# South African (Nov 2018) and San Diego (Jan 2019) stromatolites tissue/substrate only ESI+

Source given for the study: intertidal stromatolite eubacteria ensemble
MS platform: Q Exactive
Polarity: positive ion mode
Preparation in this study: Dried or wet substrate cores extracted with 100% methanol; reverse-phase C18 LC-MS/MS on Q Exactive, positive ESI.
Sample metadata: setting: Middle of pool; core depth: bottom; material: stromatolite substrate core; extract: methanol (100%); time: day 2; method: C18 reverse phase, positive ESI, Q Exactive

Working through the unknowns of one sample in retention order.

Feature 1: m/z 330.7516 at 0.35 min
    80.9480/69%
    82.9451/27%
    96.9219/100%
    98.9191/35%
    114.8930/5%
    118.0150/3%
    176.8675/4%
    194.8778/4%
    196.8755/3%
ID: Likely inorganic or metal-containing ion.

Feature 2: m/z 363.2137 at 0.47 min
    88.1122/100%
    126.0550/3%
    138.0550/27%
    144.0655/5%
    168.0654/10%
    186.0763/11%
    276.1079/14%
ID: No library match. Formula candidates: C16H31N2O7+ (100% of fragment height). Low-mass fragments fit 88.1122 C5H14N+.

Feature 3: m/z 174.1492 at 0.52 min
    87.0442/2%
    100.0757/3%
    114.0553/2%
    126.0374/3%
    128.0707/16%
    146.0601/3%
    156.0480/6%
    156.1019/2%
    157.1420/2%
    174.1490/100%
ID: Likely formula C9H19NO2 ([M+H]+, ion C9H20NO2+).

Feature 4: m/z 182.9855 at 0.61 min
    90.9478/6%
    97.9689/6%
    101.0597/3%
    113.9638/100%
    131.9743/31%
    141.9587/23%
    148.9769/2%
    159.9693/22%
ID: Likely inorganic or metal-containing ion.

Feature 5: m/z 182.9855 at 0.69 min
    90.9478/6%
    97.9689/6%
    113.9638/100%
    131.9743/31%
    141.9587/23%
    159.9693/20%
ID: Likely inorganic or metal-containing ion.

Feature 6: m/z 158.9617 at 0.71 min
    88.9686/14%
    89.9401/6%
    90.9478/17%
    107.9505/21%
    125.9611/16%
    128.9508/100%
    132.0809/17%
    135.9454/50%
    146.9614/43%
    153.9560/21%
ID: Likely inorganic or metal-containing ion.

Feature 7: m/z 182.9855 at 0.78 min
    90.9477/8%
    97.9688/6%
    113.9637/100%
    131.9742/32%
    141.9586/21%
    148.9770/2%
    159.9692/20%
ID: Likely inorganic or metal-containing ion.

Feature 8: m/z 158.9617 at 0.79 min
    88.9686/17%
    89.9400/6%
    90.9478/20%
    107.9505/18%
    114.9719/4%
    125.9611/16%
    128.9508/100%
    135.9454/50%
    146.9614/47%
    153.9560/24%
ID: Likely inorganic or metal-containing ion.

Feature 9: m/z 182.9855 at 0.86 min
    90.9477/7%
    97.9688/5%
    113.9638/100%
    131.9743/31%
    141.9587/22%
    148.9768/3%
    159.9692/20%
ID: Likely inorganic or metal-containing ion.

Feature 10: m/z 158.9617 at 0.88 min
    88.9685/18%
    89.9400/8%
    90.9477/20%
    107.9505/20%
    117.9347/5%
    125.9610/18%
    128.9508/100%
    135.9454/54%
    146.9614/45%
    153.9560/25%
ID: Likely inorganic or metal-containing ion.

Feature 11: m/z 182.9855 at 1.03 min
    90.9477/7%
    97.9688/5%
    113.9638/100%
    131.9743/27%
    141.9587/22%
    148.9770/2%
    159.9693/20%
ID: Likely inorganic or metal-containing ion.

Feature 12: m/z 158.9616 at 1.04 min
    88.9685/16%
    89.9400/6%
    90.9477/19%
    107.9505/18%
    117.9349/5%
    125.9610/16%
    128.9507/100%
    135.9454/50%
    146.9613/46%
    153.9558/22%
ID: Likely inorganic or metal-containing ion.

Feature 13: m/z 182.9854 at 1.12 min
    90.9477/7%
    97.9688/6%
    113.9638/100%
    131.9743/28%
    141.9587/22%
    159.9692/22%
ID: Likely inorganic or metal-containing ion.

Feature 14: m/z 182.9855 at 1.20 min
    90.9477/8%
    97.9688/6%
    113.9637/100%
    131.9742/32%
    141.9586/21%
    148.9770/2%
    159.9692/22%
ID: Likely inorganic or metal-containing ion.

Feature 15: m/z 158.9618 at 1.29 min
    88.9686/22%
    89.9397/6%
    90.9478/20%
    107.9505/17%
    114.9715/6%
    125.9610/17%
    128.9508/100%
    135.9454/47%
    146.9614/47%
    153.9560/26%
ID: Likely inorganic or metal-containing ion.

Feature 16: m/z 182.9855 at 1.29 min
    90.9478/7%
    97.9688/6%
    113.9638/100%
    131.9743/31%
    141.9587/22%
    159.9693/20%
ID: Likely inorganic or metal-containing ion.

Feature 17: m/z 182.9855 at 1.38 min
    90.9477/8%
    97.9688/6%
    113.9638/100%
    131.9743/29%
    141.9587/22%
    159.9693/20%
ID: Likely inorganic or metal-containing ion.

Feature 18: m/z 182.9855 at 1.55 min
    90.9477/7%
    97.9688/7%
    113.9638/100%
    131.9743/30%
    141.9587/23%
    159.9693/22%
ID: Likely inorganic or metal-containing ion.

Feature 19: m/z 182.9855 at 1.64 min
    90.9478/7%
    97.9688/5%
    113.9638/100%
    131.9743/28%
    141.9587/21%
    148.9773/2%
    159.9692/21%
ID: Likely inorganic or metal-containing ion.

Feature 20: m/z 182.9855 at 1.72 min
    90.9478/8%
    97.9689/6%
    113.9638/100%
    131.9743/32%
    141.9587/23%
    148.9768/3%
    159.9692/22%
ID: Likely inorganic or metal-containing ion.

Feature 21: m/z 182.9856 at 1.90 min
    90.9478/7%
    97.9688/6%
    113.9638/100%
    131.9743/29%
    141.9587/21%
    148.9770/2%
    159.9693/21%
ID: Likely inorganic or metal-containing ion.

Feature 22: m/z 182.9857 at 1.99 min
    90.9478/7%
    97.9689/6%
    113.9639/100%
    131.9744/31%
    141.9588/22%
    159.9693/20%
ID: Likely inorganic or metal-containing ion.

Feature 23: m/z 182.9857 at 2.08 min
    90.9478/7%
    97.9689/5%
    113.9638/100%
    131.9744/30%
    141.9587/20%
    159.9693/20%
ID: Likely inorganic or metal-containing ion.

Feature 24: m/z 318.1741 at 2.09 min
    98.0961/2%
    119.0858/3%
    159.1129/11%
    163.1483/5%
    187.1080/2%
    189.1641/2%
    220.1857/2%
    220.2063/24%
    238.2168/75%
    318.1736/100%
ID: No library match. Formula candidates: C15H28NO4S+ (70% of fragment height). The first would be C15H27NO4S as [M+H]+. Assuming C15H28NO4S+: fragments: 238.2168 C15H28NO+, 220.2063 C15H26N+, 163.1483 C12H19+. Mass differences fit SO3 to 238.2168.

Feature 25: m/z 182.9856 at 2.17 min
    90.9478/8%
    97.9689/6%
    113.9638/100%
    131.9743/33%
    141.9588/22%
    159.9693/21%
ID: Likely inorganic or metal-containing ion.

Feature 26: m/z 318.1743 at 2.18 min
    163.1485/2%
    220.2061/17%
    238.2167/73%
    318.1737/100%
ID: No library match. Formula candidates: C15H28NO4S+ (94% of fragment height). The first would be C15H27NO4S as [M+H]+. Assuming C15H28NO4S+: fragment formulas: 238.2167 C15H28NO+, 220.2061 C15H26N+. Mass differences fit SO3 to 238.2167.

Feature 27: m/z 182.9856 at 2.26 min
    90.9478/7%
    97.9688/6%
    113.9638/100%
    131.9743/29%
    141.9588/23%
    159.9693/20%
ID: Likely inorganic or metal-containing ion.

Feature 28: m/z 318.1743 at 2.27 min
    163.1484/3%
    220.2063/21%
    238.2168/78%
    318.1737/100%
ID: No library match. Formula candidates: C15H28NO4S+ (100% of fragment height). The first would be C15H27NO4S as [M+H]+. Assuming C15H28NO4S+: peaks explained: 238.2168 C15H28NO+, 220.2063 C15H26N+. Mass differences fit SO3 to 238.2168.

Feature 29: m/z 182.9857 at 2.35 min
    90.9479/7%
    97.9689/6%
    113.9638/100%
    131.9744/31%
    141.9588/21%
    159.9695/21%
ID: Likely inorganic or metal-containing ion.

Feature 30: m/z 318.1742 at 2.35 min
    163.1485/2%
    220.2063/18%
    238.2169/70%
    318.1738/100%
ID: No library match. Formula candidates: C15H28NO4S+ (100% of fragment height). The first would be C15H27NO4S as [M+H]+. Assuming C15H28NO4S+: peaks explained: 238.2169 C15H28NO+, 220.2063 C15H26N+. Mass differences fit SO3 to 238.2169.

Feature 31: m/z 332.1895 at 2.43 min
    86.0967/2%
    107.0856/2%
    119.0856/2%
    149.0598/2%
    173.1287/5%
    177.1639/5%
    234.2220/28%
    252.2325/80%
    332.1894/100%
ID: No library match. Formula candidates: C16H30NO4S+ (91% of fragment height). The first would be C16H29NO4S as [M+H]+. Assuming C16H30NO4S+: peaks explained: 252.2325 C16H30NO+, 234.2220 C16H28N+, 177.1639 C13H21+. Mass differences fit SO3 to 252.2325.

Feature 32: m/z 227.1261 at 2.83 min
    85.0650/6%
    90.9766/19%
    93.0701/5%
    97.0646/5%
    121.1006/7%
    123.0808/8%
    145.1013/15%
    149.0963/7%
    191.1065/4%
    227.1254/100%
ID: Tentative composition C10H20NaO4+. The call may need more than this one scan.
Peak formulas, by exact mass: 227.1254 = precursor; 149.0963 = C10H13O+ (loss of H7NaO3); 123.0808 = C8H11O+ (loss of C2H9NaO3); 121.1006 = C9H13+ (loss of CH7NaO4); 97.0646 = C6H9O+ (loss of C4H11NaO3); 93.0701 = C7H9+ (loss of C3H11NaO4); 85.0650 = C5H9O+ (loss of C5H11NaO3)

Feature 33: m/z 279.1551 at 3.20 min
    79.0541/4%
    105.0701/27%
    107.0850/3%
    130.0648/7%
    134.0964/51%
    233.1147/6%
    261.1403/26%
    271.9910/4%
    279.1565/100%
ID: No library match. Formula: undetermined. Low-mass fragments fit 107.0850 C8H11+, 79.0541 C6H7+.

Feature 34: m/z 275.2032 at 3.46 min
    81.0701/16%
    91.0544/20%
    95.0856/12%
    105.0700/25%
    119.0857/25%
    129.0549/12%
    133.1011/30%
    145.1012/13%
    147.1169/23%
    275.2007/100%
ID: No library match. Formula candidates: C15H31O2S+ (83% of fragment height).
